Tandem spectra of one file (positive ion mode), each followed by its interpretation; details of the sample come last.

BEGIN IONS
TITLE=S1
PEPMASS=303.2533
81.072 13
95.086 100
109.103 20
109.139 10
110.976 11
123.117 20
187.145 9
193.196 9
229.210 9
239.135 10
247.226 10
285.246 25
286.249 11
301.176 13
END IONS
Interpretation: A weak lead: MG 14:0, C17H34O4, [M+H]+. A better scan would help confirm this. Eluted at 435 s.
Fragment ions: 95.086 C7H11+; 109.103 C8H13+; 123.117 C9H15+; 193.196 C14H25+; 247.226 C14H31O3+

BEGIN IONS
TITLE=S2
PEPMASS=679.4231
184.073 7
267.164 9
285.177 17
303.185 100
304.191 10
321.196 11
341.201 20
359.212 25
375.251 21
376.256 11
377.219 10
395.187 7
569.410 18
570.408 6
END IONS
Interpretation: Tentative composition C34H63O13+. Another ion of the same compound would help confirm this. Some main peaks are unassigned, so the spectrum may be mixed. Eluted at 439 s.

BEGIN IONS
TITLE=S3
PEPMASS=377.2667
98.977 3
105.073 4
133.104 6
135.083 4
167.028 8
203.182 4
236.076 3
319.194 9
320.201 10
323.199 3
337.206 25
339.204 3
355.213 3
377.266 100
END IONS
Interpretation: Tentative composition C21H38NaO4+. Another ion of the same compound would help confirm this. Eluted at 459 s.

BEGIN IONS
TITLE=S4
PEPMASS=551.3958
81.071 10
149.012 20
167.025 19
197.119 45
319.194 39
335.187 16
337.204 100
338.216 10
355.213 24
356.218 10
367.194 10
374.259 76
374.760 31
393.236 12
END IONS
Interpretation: Small ions: 81.071 C6H9+. Eluted at 461 s.

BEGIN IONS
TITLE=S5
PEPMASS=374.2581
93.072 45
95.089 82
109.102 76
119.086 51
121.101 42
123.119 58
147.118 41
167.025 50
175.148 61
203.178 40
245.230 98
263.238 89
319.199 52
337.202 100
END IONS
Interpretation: Small ions: 119.086 C9H11+, 109.102 C8H13+. Eluted at 462 s.

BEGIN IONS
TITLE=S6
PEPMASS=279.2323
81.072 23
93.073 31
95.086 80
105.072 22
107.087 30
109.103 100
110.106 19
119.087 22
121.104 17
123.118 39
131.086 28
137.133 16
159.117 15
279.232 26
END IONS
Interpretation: Ion formula C18H31O2+; adduct and structure open. A better scan would help confirm this. Some main peaks are unassigned, so the spectrum may be mixed. Eluted at 462 s.

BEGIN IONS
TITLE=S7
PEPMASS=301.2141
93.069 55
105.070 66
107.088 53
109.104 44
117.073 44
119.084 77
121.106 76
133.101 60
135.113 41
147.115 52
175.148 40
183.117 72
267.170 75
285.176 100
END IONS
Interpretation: Tentative composition C20H29O2+. Some main peaks are unassigned, so the spectrum may be mixed. Eluted at 464 s.

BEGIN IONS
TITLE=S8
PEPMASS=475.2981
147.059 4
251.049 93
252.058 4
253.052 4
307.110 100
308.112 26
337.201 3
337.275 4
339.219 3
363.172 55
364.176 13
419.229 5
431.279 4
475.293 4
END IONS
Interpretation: Likely formula C28H43O4P ([M+H]+, ion C28H44O4P+). Likely class: Organic phosphoric acids and derivatives. Eluted at 495 s.
Fragment ions: 307.110 C16H20O4P+; 363.172 C20H28O4P+; 475.293 precursor
Ranked candidates for C28H43O4P [M+H]+: bis(2,4-ditert-butylphenyl) hydrogen phosphate, CC(C)(C)c1ccc(OP(=O)(O)Oc2ccc(C(C)(C)C)cc2C(C)(C)C)c(C(C)(C)C)c1 (0.30); bis(2,6-ditert-butylphenyl) hydrogen phosphate, CC(C)(C)c1cccc(C(C)(C)C)c1OP(=O)(O)Oc1c(C(C)(C)C)cccc1C(C)(C)C (0.07); CC(C)(C)CC(C)(C)c1ccc(OP(=O)(O)Oc2ccc(C(C)(C)CC(C)(C)C)cc2)cc1 (0.04); bis(3,5-ditert-butylphenyl) hydrogen phosphate, CC(C)(C)c1cc(OP(=O)(O)Oc2cc(C(C)(C)C)cc(C(C)(C)C)c2)cc(C(C)(C)C)c1 (0.03); other (0.56)

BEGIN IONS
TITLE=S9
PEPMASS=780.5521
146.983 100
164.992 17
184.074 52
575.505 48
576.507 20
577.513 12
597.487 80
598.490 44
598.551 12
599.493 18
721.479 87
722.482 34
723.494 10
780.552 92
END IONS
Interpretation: A weak lead: PC 36:5, C44H78NO8P, [M+H]+. Eluted at 512 s.
Fragment ions: 146.983 C4H4O4P+; 184.074 C5H15NO4P+; 575.505 C37H67O4+; 721.479 C41H70O8P+; 723.494 C41H72O8P+; 780.552 precursor

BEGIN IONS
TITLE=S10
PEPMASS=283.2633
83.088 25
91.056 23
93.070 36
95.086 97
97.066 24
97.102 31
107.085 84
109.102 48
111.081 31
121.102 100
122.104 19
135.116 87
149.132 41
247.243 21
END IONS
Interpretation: Likely formula C18H34O2 ([M+H]+, ion C18H35O2+). Eluted at 512 s.
Fragment ions: 93.070 C7H9+; 95.086 C7H11+; 97.066 C6H9O+; 97.102 C7H13+; 107.085 C8H11+; 109.102 C8H13+; 111.081 C7H11O+; 121.102 C9H13+; 135.116 C10H15+; 149.132 C11H17+; 247.243 C18H31+

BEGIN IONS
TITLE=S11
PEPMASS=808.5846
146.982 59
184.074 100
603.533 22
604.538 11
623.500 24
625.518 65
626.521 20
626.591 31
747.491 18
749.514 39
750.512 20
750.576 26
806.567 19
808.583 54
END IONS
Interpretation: Tentative composition C44H84NNaO8P+. Likely class: Glycerophospholipids. A better scan would help confirm this. Eluted at 516 s.
Fragment ions: 146.982 C2H5NaO4P+; 749.514 C41H75NaO8P+; 808.583 precursor

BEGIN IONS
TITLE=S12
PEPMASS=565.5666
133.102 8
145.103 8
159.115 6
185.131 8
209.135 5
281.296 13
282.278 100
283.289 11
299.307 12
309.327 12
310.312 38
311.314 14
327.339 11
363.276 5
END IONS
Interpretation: Tentatively N-[2-(hexadecanoylamino)ethyl]octadecanamide, CCCCCCCCCCCCCCCCCC(=O)NCCNC(=O)CCCCCCCCCCCCCCC or a related isomer (C36H72N2O2, [M+H]+). A better scan would help confirm this. Eluted at 549 s.
Fragment ions: 133.102 C10H13+; 185.131 C14H17+; 281.296 C18H37N2+; 282.278 C18H36NO+; 299.307 C18H39N2O+; 309.327 C20H41N2+; 310.312 C20H40NO+; 327.339 C20H43N2O+
Ranked candidates for C36H72N2O2 [M+H]+: N-[2-(hexadecanoylamino)ethyl]octadecanamide, CCCCCCCCCCCCCCCCCC(=O)NCCNC(=O)CCCCCCCCCCCCCCC (0.69); other (0.31)

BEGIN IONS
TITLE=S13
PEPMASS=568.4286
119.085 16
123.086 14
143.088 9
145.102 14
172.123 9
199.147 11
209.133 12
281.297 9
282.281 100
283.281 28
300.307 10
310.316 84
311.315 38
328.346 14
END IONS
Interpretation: Small ions: 145.102 C11H13+, 119.085 C9H11+. Eluted at 550 s.

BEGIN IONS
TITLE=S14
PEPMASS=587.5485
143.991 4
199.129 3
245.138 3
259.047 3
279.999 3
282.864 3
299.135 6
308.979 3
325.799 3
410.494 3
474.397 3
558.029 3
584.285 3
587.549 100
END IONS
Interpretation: Ion formula C36H72N2NaO2+; adduct and structure open. Another ion of the same compound would help confirm this. Eluted at 554 s.

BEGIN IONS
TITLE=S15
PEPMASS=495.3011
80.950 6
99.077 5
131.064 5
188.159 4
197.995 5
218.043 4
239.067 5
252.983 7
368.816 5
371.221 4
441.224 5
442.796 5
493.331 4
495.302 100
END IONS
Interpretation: Tentative composition C33H39N2O2+. A better scan would help confirm this. Eluted at 559 s.

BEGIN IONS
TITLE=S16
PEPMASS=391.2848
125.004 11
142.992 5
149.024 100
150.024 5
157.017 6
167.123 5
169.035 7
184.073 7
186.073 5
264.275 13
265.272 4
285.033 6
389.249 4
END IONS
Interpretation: Tentative composition C24H39O4+. Eluted at 560 s.
Fragment ions: 149.024 C8H5O3+

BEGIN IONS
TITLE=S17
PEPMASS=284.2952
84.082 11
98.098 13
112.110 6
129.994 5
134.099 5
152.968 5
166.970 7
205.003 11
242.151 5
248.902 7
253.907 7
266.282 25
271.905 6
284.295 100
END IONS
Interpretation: Likely formula C18H37NO ([M+H]+, ion C18H38NO+). Eluted at 561 s.

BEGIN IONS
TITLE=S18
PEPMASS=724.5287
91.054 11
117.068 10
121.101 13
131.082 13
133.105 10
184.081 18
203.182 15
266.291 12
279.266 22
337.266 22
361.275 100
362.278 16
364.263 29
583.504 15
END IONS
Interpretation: Probably PE O-36:5, C41H74NO7P, as [M+H]+. Eluted at 561 s.
Fragment ions: 91.054 C7H7+; 121.101 C9H13+; 279.266 C19H35O+; 361.275 C23H37O3+

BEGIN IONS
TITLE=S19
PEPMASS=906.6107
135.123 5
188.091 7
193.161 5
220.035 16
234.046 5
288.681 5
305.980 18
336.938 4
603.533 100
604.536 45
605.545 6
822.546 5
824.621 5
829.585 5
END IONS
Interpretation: Tentatively CCCCCC=CCC=CCCCCCCCC(=O)OC(COC(=O)CCCCCCCCCCCCCCCCC)COP(=O)(O)OCCNCC1(O)OCC(O)C(O)C1O or a related isomer (C47H88NO13P, [M+H]+). Likely class: Glycerophospholipids. Eluted at 567 s.
Fragment ions: 188.091 C8H14NO4+; 220.035 C7H11NO5P+; 603.533 C39H71O4+; 822.546 C42H81NO12P+; 829.585 C42H86O13P+
Ranked candidates for C47H88NO13P [M+H]+: CCCCCC=CCC=CCCCCCCCC(=O)OC(COC(=O)CCCCCCCCCCCCCCCCC)COP(=O)(O)OCCNCC1(O)OCC(O)C(O)C1O (0.28); other (0.72)

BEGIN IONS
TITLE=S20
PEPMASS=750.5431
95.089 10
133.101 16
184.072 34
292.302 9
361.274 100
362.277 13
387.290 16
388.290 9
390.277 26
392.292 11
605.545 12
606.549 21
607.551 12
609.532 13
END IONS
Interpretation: Likely formula C43H76NO7P ([M+H]+, ion C43H77NO7P+). Likely class: Glycerophospholipids. Eluted at 568 s.
Fragment ions: 133.101 C10H13+; 184.072 C5H15NO4P+; 292.302 C20H38N+; 361.274 C23H37O3+; 387.290 C25H39O3+

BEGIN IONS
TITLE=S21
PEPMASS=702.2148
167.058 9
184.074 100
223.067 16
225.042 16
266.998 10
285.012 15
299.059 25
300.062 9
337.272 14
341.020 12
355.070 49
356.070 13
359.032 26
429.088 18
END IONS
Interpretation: Likely siloxane background ion. Eluted at 576 s.

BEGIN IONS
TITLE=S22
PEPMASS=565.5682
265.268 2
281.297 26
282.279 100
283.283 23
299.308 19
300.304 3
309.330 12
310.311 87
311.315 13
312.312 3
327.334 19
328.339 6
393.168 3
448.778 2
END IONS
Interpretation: Likely N-[2-(hexadecanoylamino)ethyl]octadecanamide, CCCCCCCCCCCCCCCCCC(=O)NCCNC(=O)CCCCCCCCCCCCCCC or a close isomer (C36H72N2O2, [M+H]+). Eluted at 580 s.
Fragment ions: 281.297 C18H37N2+; 282.279 C18H36NO+; 299.308 C18H39N2O+; 310.311 C20H40NO+
Ranked candidates for C36H72N2O2 [M+H]+: N-[2-(hexadecanoylamino)ethyl]octadecanamide, CCCCCCCCCCCCCCCCCC(=O)NCCNC(=O)CCCCCCCCCCCCCCC (0.73); other (0.27)

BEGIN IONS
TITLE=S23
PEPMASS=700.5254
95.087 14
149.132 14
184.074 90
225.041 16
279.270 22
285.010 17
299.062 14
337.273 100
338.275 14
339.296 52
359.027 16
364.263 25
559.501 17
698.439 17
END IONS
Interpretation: Tentative composition C39H75NO7P+. Likely class: Glycerophospholipids. Eluted at 581 s.
Fragment ions: 149.132 C11H17+; 184.074 C5H15NO4P+; 279.270 C19H35O+; 337.273 C21H37O3+

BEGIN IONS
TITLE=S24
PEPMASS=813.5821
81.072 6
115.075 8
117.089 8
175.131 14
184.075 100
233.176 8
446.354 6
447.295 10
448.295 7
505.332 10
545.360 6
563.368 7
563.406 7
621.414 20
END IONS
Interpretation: A weak lead: PC 36:5;O, C44H78NO9P, [M+NH4]+. A better scan would help confirm this. Eluted at 590 s.
Fragment ions: 115.075 C6H11O2+; 233.176 C12H25O4+

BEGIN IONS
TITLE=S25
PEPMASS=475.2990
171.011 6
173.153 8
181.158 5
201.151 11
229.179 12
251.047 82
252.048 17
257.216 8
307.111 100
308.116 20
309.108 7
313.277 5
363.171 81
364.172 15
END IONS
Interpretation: Likely formula C28H43O4P ([M+H]+, ion C28H44O4P+). Likely class: Organic phosphoric acids and derivatives. Eluted at 594 s.
Fragment ions: 181.158 C12H21O+; 307.111 C16H20O4P+; 363.171 C20H28O4P+
Ranked candidates for C28H43O4P [M+H]+: bis(2,4-ditert-butylphenyl) hydrogen phosphate, CC(C)(C)c1ccc(OP(=O)(O)Oc2ccc(C(C)(C)C)cc2C(C)(C)C)c(C(C)(C)C)c1 (0.30); bis(2,6-ditert-butylphenyl) hydrogen phosphate, CC(C)(C)c1cccc(C(C)(C)C)c1OP(=O)(O)Oc1c(C(C)(C)C)cccc1C(C)(C)C (0.07); CC(C)(C)CC(C)(C)c1ccc(OP(=O)(O)Oc2ccc(C(C)(C)CC(C)(C)C)cc2)cc1 (0.04); bis(3,5-ditert-butylphenyl) hydrogen phosphate, CC(C)(C)c1cc(OP(=O)(O)Oc2cc(C(C)(C)C)cc(C(C)(C)C)c2)cc(C(C)(C)C)c1 (0.03); other (0.56)

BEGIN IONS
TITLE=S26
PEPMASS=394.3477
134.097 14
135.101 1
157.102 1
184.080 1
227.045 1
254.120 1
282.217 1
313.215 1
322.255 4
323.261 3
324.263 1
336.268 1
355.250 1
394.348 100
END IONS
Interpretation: Tentatively DODPA, CC(C)(C)CC(C)(C)c1ccc(Nc2ccc(C(C)(C)CC(C)(C)C)cc2)cc1 (C28H43N, [M+H]+). Likely class: Benzene and substituted derivatives. Eluted at 595 s.
Fragment ions: 134.097 C9H12N+; 157.102 C12H13+; 322.255 C23H32N+; 336.268 C24H34N+; 394.348 precursor
Ranked candidates for C28H43N [M+H]+: DODPA, CC(C)(C)CC(C)(C)c1ccc(Nc2ccc(C(C)(C)CC(C)(C)C)cc2)cc1 (0.69); CCCCCC(C)(C)c1ccc(Nc2ccc(C(C)(C)CCCCC)cc2)cc1 (0.12); CCC(C)(C)C(C)(C)c1ccc(Nc2ccc(C(C)(C)C(C)(C)CC)cc2)cc1 (0.04); other (0.15)

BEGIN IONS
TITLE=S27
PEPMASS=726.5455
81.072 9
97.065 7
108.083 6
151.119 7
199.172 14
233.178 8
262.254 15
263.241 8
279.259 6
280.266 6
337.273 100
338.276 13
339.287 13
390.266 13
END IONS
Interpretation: Tentative composition C41H77NO7P+. Likely class: Glycerophospholipids. Eluted at 597 s.
Fragment ions: 97.065 C6H9O+; 262.254 C18H32N+; 280.266 C18H34NO+; 337.273 C21H37O3+; 339.287 C21H39O3+; 390.266 C23H36NO4+

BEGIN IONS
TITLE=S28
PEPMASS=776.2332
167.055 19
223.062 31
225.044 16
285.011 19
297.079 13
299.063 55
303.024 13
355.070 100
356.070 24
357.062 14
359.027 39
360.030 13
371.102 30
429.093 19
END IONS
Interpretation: Likely siloxane background ion. Eluted at 599 s.

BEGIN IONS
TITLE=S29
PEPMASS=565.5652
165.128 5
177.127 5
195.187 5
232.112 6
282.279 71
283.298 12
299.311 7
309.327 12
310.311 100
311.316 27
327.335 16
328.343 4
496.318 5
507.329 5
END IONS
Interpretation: Likely N-[2-(hexadecanoylamino)ethyl]octadecanamide, CCCCCCCCCCCCCCCCCC(=O)NCCNC(=O)CCCCCCCCCCCCCCC or a close isomer (C36H72N2O2, [M+H]+). Likely class: Fatty Acyls. Eluted at 601 s.
Fragment ions: 165.128 C11H17O+; 177.127 C12H17O+; 195.187 C12H23N2+; 282.279 C18H36NO+; 283.298 C19H39O+; 309.327 C20H41N2+; 310.311 C20H40NO+; 327.335 C20H43N2O+
Ranked candidates for C36H72N2O2 [M+H]+: N-[2-(hexadecanoylamino)ethyl]octadecanamide, CCCCCCCCCCCCCCCCCC(=O)NCCNC(=O)CCCCCCCCCCCCCCC (0.75); other (0.25)

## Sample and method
Source: Homo sapiens
Mass spectrometer: maXis
Method: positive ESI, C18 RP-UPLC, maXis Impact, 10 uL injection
Clinical group: healthy
Extract: methanol-water (4:1)
Material: breast milk
